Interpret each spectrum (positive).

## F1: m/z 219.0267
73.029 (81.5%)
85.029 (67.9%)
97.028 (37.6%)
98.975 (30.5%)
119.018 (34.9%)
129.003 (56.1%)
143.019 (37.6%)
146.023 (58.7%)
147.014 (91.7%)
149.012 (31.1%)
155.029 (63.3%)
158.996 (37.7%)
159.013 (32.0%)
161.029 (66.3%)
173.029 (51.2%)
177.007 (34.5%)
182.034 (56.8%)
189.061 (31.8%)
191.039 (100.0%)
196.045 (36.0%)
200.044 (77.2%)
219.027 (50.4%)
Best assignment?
Best ion formula, uncertain: C6H12KO6+. This scan alone may not settle the call. Some main peaks are unassigned, so the spectrum may be mixed. RT = 0.3 min

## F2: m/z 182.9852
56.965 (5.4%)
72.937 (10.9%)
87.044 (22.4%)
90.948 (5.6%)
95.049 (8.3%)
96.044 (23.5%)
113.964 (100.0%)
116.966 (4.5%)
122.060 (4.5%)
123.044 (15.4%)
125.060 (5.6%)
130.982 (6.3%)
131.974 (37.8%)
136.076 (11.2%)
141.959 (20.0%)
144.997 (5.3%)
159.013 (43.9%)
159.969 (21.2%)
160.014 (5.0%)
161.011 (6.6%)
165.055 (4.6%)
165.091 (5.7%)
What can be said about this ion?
Reads as iron adduct ion (FeC5H7N2O2+). RT = 0.4 min

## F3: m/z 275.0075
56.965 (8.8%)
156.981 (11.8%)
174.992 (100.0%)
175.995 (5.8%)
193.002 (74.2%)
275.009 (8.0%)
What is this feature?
Likely metal adduct ion. RT = 0.4 min

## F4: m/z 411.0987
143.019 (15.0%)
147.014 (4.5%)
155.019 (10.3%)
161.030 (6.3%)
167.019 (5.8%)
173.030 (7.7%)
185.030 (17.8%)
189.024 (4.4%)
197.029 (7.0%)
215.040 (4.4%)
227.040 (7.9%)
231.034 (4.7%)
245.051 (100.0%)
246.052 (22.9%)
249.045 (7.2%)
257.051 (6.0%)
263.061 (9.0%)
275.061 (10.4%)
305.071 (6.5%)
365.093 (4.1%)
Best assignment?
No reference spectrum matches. Candidate ion formulas, none certain: C12H19N4O12+ (score 0.15, explains 100%). RT = 0.3 min

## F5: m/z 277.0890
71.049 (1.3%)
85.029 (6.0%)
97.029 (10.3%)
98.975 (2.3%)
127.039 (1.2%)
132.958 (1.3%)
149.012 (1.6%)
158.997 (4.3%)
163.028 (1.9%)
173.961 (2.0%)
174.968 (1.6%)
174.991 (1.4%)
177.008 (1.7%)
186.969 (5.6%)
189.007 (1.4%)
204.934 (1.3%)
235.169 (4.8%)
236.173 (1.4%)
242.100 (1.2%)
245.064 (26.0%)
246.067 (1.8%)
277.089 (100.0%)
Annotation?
Likely metal adduct ion. RT = 0.3 min

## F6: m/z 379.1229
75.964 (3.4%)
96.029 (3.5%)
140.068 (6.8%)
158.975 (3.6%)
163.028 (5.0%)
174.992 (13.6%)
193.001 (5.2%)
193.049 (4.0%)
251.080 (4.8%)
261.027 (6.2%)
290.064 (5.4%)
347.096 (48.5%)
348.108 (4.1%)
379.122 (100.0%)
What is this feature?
Likely formula C13H24O11 ([M+Na]+, ion C13H24NaO11+). This scan alone may not settle the call. RT = 0.4 min.
Fragment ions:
193.049 C10H9O4+
347.096 C12H20NaO10+ loss of CH4O
379.122 C13H24NaO11+ precursor

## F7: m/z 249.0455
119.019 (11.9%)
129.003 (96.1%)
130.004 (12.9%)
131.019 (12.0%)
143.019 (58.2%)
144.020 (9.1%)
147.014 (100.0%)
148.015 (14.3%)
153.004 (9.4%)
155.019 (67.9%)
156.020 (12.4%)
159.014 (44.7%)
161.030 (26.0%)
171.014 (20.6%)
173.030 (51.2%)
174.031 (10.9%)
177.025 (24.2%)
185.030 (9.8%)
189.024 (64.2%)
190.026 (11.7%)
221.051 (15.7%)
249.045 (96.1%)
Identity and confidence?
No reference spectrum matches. Candidate ion formulas, none certain: C6H9N4O7+ (score 0.11, explains 84%). Neutral losses: CO to 221.051, C2H4O2 to 189.024. RT = 0.3 min

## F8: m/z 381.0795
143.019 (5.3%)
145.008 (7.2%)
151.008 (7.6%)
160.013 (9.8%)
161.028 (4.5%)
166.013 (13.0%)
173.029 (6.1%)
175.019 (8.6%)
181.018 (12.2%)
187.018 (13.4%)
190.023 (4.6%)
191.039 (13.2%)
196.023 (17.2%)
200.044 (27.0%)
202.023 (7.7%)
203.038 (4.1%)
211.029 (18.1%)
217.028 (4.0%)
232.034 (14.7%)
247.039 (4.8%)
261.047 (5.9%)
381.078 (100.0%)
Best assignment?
Best ion formula, uncertain: C12H22KO11+. This scan alone may not settle the call. RT = 0.3 min

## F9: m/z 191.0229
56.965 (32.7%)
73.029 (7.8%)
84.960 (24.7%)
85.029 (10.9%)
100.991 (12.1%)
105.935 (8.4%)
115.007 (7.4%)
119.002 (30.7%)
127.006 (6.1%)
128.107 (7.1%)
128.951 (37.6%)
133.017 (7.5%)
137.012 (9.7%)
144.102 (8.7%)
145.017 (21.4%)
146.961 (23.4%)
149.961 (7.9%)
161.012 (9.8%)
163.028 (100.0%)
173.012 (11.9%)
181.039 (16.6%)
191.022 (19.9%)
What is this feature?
Reads as calcium adduct ion (CaC5H11O5+). RT = 0.4 min

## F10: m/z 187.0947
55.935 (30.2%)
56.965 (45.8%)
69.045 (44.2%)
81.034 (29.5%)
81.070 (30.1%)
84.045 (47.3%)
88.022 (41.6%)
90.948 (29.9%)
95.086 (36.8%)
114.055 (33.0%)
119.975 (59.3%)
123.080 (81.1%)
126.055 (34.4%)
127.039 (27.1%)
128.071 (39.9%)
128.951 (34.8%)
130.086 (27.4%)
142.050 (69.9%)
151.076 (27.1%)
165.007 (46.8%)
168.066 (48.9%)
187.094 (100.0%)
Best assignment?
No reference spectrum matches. Formula: undetermined. Small ions: 142.050 C6H8NO3+, 114.055 C5H8NO2+, 95.086 C7H11+, 81.070 C6H9+, 69.045 C3H5N2+. RT = 0.4 min

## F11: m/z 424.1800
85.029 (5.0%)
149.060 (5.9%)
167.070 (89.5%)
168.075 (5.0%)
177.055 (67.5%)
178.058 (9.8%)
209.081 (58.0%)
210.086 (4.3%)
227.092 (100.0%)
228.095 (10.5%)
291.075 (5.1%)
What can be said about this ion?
Tentatively COc1cc(C(O)C(CO)OC2OC(CO)C(O)C(O)C2O)cc(OC)c1O or a related isomer (C17H26O11, [M+NH4]+). RT = 0.4 min.
Structure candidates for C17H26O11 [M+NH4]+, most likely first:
COc1cc(C(O)C(O)CO)cc(OC)c1OC1OC(CO)C(O)C(O)C1O (0.15)
COc1cc(C(O)C(CO)OC2OC(CO)C(O)C(O)C2O)cc(OC)c1O (0.13)
COc1cc(C(OC2OC(CO)C(O)C(O)C2O)C(O)CO)cc(OC)c1O (0.12)
COc1cc(C(O)C(O)COC2OC(CO)C(O)C(O)C2O)cc(OC)c1O (0.03)
something else (0.57)
Fragment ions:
85.029 C4H5O2+
149.060 C9H9O2+
167.070 C9H11O3+
177.055 C10H9O3+
209.081 C11H13O4+
227.092 C11H15O5+

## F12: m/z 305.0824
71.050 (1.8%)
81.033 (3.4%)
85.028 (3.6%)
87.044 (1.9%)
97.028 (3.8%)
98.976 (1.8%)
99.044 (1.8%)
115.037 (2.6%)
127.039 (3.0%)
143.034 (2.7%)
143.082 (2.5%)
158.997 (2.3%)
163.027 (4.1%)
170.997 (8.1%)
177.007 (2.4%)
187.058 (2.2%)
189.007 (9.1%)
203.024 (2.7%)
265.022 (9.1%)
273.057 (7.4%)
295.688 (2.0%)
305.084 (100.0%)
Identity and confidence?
Best ion formula, uncertain: C10H18NaO9+. This scan alone may not settle the call. RT = 0.4 min

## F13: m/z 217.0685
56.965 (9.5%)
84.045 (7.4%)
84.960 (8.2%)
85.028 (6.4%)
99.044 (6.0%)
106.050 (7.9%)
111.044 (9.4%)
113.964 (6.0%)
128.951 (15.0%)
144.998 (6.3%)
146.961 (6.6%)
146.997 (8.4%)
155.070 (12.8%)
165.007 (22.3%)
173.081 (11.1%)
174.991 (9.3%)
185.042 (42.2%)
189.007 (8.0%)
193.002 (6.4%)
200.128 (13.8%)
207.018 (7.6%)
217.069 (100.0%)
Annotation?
Composition C7H14NaO6+; not identified further. This scan alone may not settle the call. RT = 0.3 min

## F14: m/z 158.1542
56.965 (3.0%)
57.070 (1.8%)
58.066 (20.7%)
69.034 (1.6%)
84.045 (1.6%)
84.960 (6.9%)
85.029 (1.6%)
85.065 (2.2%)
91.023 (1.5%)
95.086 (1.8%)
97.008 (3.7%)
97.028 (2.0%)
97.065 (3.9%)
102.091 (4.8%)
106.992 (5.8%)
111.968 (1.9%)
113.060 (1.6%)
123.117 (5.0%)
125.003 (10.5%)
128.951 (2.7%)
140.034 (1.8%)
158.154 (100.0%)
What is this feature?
Likely formula C9H19NO ([M+H]+, ion C9H20NO+). RT = 0.4 min

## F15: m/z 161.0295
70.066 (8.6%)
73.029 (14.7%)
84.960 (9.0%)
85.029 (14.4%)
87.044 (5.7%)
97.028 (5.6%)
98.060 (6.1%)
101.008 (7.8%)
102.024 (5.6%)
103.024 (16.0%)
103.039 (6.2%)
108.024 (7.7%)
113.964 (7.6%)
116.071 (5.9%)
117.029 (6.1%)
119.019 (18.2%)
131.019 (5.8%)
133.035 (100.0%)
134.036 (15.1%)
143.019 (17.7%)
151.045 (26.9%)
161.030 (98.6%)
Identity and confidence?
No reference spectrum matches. Formula: undetermined. Neutral losses: H2O to 143.019, CO to 133.035, C2H2O to 119.019. RT = 0.3 min

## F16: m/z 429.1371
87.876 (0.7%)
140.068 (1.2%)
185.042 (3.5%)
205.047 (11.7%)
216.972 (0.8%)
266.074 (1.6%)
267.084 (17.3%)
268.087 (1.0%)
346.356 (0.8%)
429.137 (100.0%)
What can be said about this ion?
Tentatively COc1cc(C(O)C(O)CO)cc(OC)c1OC1OC(CO)C(O)C(O)C1O or a related isomer (C17H26O11, [M+Na]+). RT = 0.4 min.
Structure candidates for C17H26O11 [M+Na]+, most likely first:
COc1cc(C(O)C(O)CO)cc(OC)c1OC1OC(CO)C(O)C(O)C1O (0.69)
something else (0.31)
Fragment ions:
185.042 C6H10NaO5+
205.047 C9H10NaO4+
267.084 C11H16NaO6+
429.137 C17H26NaO11+ precursor

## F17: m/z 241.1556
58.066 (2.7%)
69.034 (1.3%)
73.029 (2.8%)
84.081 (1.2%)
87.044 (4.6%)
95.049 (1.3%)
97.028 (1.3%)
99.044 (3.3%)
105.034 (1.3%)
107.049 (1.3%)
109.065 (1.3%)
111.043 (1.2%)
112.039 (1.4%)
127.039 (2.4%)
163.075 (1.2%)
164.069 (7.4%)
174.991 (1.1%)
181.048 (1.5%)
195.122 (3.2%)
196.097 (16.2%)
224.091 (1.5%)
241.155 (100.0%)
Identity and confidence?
Best ion formula, uncertain: C12H21N2O3+. RT = 0.4 min.
Fragment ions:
58.066 C3H8N+
69.034 C4H5O+
73.029 C3H5O2+
84.081 C5H10N+
87.044 C4H7O2+
95.049 C6H7O+
97.028 C5H5O2+
99.044 C5H7O2+
105.034 C7H5O+
107.049 C7H7O+
109.065 C7H9O+
112.039 C5H6NO2+
127.039 C6H7O3+
163.075 C10H11O2+ loss of C2H10N2O
196.097 C10H14NO3+ loss of C2H7N
241.155 C12H21N2O3+ precursor

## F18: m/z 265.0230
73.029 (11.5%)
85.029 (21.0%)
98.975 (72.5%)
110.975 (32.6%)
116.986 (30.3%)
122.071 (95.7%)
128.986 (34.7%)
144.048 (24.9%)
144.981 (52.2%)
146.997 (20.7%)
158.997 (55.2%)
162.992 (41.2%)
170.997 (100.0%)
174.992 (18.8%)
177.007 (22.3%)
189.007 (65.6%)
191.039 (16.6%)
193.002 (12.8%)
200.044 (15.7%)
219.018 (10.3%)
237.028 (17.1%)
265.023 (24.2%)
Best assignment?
Reads as calcium adduct ion (CaC7H13O8+). This scan alone may not settle the call. RT = 0.3 min

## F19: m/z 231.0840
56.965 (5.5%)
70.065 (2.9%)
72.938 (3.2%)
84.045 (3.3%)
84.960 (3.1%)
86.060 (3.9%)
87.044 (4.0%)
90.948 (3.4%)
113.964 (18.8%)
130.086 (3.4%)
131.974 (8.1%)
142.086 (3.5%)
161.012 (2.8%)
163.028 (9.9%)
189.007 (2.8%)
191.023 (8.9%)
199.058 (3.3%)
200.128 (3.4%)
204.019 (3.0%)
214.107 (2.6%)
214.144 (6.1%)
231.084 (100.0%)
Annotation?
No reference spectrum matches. Formula: undetermined. Neutral losses: CH4O to 199.058. Small ions: 87.044 C4H7O2+, 86.060 C4H8NO+, 84.045 C4H6NO+, 70.065 C4H8N+. Often a marker: 84.045 (glutamate or glutamine fragment), 70.065 (proline immonium); isomers are possible. RT = 0.4 min

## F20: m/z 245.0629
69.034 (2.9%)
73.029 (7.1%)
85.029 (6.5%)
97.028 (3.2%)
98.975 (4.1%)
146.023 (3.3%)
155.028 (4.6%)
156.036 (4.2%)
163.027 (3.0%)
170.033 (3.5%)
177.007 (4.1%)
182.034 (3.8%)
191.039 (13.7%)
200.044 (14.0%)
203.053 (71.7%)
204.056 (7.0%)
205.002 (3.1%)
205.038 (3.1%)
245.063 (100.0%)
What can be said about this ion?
Likely formula C8H14O7 ([M+Na]+, ion C8H14NaO7+). This scan alone may not settle the call. RT = 0.3 min.
Fragment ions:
69.034 C4H5O+
73.029 C3H5O2+
85.029 C4H5O2+
97.028 C5H5O2+
203.053 C6H12NaO6+ loss of C2H2O
245.063 C8H14NaO7+ precursor

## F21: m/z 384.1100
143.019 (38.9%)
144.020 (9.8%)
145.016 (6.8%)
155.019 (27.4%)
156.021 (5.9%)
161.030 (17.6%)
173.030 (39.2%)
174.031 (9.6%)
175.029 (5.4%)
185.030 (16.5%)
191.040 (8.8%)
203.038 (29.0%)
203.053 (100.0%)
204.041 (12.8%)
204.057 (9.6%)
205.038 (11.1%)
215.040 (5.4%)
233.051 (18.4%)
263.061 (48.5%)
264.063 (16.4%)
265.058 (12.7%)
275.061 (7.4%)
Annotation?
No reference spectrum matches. Candidate ion formulas, none certain: C17H22NO7S+ (score 0.29, explains 100%). RT = 0.3 min

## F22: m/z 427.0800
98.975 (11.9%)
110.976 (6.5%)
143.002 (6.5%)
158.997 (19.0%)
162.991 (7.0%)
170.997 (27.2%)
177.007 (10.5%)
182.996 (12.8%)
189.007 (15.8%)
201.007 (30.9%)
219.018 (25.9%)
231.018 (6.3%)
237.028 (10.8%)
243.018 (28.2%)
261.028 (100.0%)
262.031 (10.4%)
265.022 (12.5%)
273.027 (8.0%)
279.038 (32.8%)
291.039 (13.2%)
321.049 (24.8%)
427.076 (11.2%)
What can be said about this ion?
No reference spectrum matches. Candidate ion formulas, none certain: C17H19N2O9S+ (score 0.39, explains 97%). RT = 0.3 min

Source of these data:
Source: Homo sapiens
Instrument: Q Exactive
Extract: ethanol-water (9:1)
Material: arm skin swab
Method: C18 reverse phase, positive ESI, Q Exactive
Time: day 0
Accession: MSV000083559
